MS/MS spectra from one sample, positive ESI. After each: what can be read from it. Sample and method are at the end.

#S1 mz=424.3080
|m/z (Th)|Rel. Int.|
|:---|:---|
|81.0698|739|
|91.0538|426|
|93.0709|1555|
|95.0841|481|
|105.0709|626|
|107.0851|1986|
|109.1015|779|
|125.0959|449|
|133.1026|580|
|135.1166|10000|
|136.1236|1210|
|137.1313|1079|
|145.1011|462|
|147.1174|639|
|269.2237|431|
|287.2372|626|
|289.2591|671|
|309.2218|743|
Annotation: Tentative composition C24H42NO5+. tR 8.3 min.
Annotated peaks: 309.2218: C22H29O+ (C2H13NO4 lost); 287.2372: C20H31O+ (C4H11NO4 lost); 147.1174: C11H15+; 145.1011: C11H13+; 125.0959: C8H13O+; 109.1015: C8H13+; 107.0851: C8H11+; 105.0709: C8H9+; 93.0709: C7H9+; 91.0538: C7H7+; 81.0698: C6H9+

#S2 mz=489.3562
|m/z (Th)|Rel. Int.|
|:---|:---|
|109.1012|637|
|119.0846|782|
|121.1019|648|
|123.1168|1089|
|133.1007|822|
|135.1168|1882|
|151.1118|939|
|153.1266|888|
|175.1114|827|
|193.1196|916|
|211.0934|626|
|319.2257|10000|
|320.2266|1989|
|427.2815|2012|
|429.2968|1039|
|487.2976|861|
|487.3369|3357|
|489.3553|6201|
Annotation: Fragments with one fitting formula: 109.1012 C8H13+. tR 8.3 min.

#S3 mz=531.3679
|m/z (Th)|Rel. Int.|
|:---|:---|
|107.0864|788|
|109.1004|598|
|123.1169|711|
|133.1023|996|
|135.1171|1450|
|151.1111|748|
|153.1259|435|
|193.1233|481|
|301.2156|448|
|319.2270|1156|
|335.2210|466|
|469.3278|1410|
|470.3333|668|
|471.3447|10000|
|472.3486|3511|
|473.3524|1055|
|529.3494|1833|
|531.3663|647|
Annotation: Likely formula C30H52O6 ([M+Na]+, ion C30H52NaO6+). tR 8.4 min.
Annotated peaks: 531.3663: precursor; 471.3447: C28H48NaO4+ (C2H4O2 lost); 335.2210: C18H32NaO4+ (C12H20O2 lost); 319.2270: C20H31O3+; 301.2156: C18H30NaO2+; 193.1233: C12H17O2+; 107.0864: C8H11+

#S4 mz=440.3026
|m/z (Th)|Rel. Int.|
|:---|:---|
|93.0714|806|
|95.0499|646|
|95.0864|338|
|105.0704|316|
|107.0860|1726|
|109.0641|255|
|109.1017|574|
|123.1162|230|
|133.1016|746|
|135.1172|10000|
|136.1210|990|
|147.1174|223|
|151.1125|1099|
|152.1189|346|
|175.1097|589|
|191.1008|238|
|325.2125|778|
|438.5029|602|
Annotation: Tentative composition C24H42NO6+. tR 8.5 min.
Annotated peaks: 109.1017: C8H13+; 107.0860: C8H11+; 95.0499: C6H7O+

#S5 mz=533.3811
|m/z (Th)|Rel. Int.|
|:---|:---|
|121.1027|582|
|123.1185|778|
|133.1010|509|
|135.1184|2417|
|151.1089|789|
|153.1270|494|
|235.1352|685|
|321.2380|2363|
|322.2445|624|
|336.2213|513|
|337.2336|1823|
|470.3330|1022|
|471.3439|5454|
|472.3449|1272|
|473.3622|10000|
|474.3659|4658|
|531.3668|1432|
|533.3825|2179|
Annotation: Mass differences fit C2H4O2 to 473.3622. tR 8.6 min.

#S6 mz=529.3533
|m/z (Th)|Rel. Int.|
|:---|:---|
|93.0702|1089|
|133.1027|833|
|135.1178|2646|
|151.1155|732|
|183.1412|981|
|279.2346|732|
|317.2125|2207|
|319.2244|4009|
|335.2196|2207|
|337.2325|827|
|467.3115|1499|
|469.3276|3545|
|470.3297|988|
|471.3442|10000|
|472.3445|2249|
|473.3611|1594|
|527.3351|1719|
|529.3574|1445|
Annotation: Tentative composition C30H50NaO6+. tR 8.7 min.
Annotated peaks: 529.3574: precursor; 473.3611: C28H50NaO4+ (C2O2 lost); 471.3442: C28H48NaO4+ (C2H2O2 lost); 335.2196: C18H32NaO4+ (C12H18O2 lost); 319.2244: C18H32NaO3+; 317.2125: C20H29O3+; 93.0702: C7H9+

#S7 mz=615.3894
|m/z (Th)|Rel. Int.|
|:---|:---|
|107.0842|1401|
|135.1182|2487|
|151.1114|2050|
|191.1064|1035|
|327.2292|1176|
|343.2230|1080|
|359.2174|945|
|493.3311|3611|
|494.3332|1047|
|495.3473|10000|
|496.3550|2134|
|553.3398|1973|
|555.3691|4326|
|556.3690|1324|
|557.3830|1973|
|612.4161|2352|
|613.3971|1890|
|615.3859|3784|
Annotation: Likely formula C34H56O8 ([M+Na]+, ion C34H56NaO8+). This scan alone may not settle the call. tR 8.8 min.
Annotated peaks: 615.3859: precursor; 327.2292: C20H32NaO2+; 191.1064: C12H15O2+

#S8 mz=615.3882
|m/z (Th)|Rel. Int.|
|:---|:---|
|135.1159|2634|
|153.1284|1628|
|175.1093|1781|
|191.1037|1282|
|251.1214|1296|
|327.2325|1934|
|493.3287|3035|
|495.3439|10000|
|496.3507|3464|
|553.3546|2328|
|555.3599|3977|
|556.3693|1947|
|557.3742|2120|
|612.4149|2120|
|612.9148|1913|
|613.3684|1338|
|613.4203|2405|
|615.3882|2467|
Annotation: Likely formula C34H56O8 ([M+Na]+, ion C34H56NaO8+). tR 8.9 min.

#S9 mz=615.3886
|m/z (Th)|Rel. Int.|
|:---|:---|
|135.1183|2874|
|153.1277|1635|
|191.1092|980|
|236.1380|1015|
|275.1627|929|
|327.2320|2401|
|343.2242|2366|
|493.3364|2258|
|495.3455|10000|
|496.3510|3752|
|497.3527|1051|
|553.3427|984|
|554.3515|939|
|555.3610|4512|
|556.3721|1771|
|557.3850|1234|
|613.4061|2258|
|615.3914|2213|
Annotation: Likely formula C34H56O8 ([M+Na]+, ion C34H56NaO8+). This scan alone may not settle the call. tR 8.9 min.
Annotated peaks: 615.3914: precursor; 495.3455: C30H48NaO4+ (C4H8O4 lost); 343.2242: C20H32NaO3+; 275.1627: C15H24NaO3+

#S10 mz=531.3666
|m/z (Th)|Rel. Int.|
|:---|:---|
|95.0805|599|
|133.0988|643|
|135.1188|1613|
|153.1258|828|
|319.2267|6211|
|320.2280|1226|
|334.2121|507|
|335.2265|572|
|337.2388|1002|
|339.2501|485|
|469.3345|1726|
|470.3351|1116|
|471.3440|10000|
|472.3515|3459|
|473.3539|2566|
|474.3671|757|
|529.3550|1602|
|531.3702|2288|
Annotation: Likely formula C30H52O6 ([M+Na]+, ion C30H52NaO6+). tR 8.9 min.
Annotated peaks: 531.3702: precursor; 471.3440: C28H48NaO4+ (C2H4O2 lost); 339.2501: C18H36NaO4+ (C12H16O2 lost); 337.2388: C20H33O4+ (C10H19NaO2 lost)

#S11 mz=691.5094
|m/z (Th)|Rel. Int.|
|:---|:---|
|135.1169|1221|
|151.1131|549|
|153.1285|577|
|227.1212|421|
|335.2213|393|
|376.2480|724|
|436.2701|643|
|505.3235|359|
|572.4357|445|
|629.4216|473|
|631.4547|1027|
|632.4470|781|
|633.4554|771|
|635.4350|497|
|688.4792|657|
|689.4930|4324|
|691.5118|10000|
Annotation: No annotation. tR 9.5 min.

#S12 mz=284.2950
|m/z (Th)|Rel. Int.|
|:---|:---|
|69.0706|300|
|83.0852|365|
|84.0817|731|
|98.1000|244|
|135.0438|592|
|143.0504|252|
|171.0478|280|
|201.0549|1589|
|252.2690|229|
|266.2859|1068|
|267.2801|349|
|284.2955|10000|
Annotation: Tentative composition C18H38NO+. tR 9.7 min.

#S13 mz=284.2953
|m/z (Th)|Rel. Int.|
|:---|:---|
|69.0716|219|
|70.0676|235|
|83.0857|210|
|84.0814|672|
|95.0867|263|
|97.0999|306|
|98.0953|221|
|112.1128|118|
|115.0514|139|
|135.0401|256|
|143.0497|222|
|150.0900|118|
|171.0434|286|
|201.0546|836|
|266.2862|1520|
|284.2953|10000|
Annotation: Likely formula C18H37NO ([M+H]+, ion C18H38NO+). tR 9.8 min.
Annotated peaks: 284.2953: precursor; 266.2862: C18H36N+ (H2O lost); 112.1128: C7H14N+ (C11H24O lost); 95.0867: C7H11+ (C11H27NO lost); 84.0814: C5H10N+; 83.0857: C6H11+

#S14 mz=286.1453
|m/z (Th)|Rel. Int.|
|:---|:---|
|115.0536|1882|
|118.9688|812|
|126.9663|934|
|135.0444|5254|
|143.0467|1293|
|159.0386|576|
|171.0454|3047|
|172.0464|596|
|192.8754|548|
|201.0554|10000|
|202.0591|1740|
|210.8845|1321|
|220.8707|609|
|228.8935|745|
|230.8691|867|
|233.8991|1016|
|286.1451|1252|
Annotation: The ion is C17H20NO3+. This scan alone may not settle the call. tR 10.6 min.
Annotated peaks: 286.1451: precursor; 201.0554: C12H9O3+ (C5H11N lost); 171.0454: C11H7O2+ (C6H13NO lost); 135.0444: C8H7O2+ (C9H13NO lost)

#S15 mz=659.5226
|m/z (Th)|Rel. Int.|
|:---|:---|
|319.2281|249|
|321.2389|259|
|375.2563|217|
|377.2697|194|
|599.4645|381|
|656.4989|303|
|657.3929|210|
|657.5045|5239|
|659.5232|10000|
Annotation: The ion is C39H72NaO6+. This scan alone may not settle the call. tR 11.1 min.

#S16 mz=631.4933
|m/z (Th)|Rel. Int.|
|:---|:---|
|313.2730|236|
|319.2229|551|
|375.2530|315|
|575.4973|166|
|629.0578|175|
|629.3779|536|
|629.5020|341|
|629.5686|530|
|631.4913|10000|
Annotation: The ion is C37H68NaO6+. tR 11.1 min.

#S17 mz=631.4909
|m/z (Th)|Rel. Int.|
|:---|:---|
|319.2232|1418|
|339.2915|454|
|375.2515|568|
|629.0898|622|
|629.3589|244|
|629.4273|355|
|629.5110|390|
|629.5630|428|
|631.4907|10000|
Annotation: Tentative composition C37H68NaO6+. tR 11.1 min.

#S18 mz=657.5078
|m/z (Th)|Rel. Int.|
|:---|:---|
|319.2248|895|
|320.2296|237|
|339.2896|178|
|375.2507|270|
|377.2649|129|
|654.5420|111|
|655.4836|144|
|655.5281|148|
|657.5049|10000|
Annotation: Likely formula C39H70O6 ([M+Na]+, ion C39H70NaO6+). This scan alone may not settle the call. tR 11.1 min.
Annotated peaks: 657.5049: precursor; 375.2507: C21H36NaO4+; 319.2248: C18H32NaO3+

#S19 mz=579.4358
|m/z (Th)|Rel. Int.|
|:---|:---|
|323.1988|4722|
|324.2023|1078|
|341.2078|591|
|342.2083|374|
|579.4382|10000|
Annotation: Tentative composition C36H60NaO4+. This scan alone may not settle the call. tR 11.4 min.
Annotated peaks: 579.4382: precursor; 323.1988: C20H28NaO2+

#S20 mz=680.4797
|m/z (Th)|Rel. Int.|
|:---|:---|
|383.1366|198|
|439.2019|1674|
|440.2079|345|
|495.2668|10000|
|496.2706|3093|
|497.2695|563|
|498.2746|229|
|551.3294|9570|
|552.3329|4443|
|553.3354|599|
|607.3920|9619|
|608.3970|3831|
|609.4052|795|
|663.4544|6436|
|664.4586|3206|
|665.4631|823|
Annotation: Likely Tris(2,4-di-tert-butylphenyl)phosphate, CC(C)(C)c1ccc(OP(=O)(Oc2ccc(C(C)(C)C)cc2C(C)(C)C)Oc2ccc(C(C)(C)C)cc2C(C)(C)C)c(C(C)(C)C)c1 (C42H63O4P, [M+NH4]+). tR 11.8 min.
Candidates for C42H63O4P [M+NH4]+, with the chance of each: Tris(2,4-di-tert-butylphenyl)phosphate, CC(C)(C)c1ccc(OP(=O)(Oc2ccc(C(C)(C)C)cc2C(C)(C)C)Oc2ccc(C(C)(C)C)cc2C(C)(C)C)c(C(C)(C)C)c1, p=0.83; none of these, p=0.17
Annotated peaks: 663.4544: C42H64O4P+ (NH3 lost); 607.3920: C38H56O4P+ (C4H11N lost); 551.3294: C34H48O4P+ (C8H19N lost); 495.2668: C30H40O4P+ (C12H27N lost)

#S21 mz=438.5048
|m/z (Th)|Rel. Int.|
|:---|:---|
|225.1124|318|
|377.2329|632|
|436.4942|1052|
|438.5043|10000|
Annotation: Tentative composition C30H64N+. This scan alone may not settle the call. tR 11.8 min.

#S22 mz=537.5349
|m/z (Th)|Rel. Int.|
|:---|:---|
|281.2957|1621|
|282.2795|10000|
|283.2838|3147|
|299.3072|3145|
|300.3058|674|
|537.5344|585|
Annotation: Tentatively N-[2-(hexadecanoylamino)ethyl]hexadecanamide, CCCCCCCCCCCCCCCC(=O)NCCNC(=O)CCCCCCCCCCCCCCC or a related isomer (C34H68N2O2, [M+H]+). Likely class: Fatty Acyls. tR 11.9 min.
Candidates for C34H68N2O2 [M+H]+, with the chance of each: N-[2-(hexadecanoylamino)ethyl]hexadecanamide, CCCCCCCCCCCCCCCC(=O)NCCNC(=O)CCCCCCCCCCCCCCC, p=0.68; none of these, p=0.32
Annotated peaks: 537.5344: precursor; 299.3072: C18H39N2O+; 282.2795: C18H36NO+; 281.2957: C18H37N2+

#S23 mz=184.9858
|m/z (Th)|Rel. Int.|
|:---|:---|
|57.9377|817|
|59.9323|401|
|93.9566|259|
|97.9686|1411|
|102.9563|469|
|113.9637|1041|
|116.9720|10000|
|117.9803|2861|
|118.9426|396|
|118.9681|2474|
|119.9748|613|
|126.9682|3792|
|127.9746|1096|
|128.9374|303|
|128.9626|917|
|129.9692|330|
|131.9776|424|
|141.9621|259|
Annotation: Reads as inorganic or metal-containing ion. tR 13.3 min.

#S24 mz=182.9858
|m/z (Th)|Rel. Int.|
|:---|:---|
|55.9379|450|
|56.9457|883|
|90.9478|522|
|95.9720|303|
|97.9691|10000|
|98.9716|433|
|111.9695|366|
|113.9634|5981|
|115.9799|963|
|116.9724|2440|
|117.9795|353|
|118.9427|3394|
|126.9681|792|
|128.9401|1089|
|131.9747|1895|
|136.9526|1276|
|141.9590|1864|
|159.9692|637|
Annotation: Reads as inorganic or metal-containing ion. tR 13.4 min.

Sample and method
Source given for the study: food metagenome
Acquired on: maXis
Setting: solid material, frozen
Food category: food_source_plant
Extract: ethanol-water (19:1)
Material: Cardamom_dried
Method: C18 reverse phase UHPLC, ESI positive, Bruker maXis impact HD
Title: GFOP - Food - Beverage - Data set 1
